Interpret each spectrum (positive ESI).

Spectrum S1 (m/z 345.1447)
86.0961 16 C5H12N+
126.0659 3
138.0658 6
139.0739 5
225.1020 4 C14H13N2O+
226.0865 20 C14H12NO2+
240.1022 5 C15H14NO2+
243.1130 4 C14H15N2O2+
254.0812 100 C15H12NO3+ (C3H9NO2 lost)
257.1273 4
267.1122 3
268.0971 53 C16H14NO3+ (C2H7NO2 lost)
285.1243 5 C16H17N2O3+ (C2H4O2 lost)
345.1429 4 precursor
Interpretation: C18H21N2O5+; most likely C18H20N2O5 as [M+H]+. No structure assigned. Estimated probability 0.86. Observed at 194 s.

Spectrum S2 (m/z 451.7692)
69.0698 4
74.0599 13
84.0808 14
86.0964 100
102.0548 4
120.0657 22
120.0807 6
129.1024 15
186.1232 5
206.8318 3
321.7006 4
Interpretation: Fragments with one fitting formula: 129.1024 C6H13N2O+, 120.0807 C8H10N+, 120.0657 C4H10NO3+, 86.0964 C5H12N+, 84.0808 C5H10N+, 74.0599 C3H8NO+. Commonly read as 86.0964 (leucine or isoleucine immonium), though other structures fit. Observed at 194 s.

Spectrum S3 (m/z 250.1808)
58.0651 23 C3H8N+
72.1030 3
91.0542 100 C7H7+
92.0575 83
93.0540 3
128.1065 10 C7H14NO+
135.0920 4
158.1179 8 C8H16NO2+ (C7H8 lost)
159.1210 17
167.0854 7
226.1940 4
Interpretation: C15H24NO2+; most likely C15H24NO2 as [M]+. No structure assigned. Class: Benzene and substituted derivatives. Estimated probability 0.83. Observed at 196 s.
Structure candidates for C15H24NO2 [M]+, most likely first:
- C[N+](C)(CCCCCC(=O)O)Cc1ccccc1 (in silico), p=0.22
- not listed, p=0.78

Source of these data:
Species: Burkholderia
MS platform: Orbitrap ID-X
Medium: M20
Method: Orbitrap ID-X LC-MS/MS
Extract: methanol pellet extraction
Dataset: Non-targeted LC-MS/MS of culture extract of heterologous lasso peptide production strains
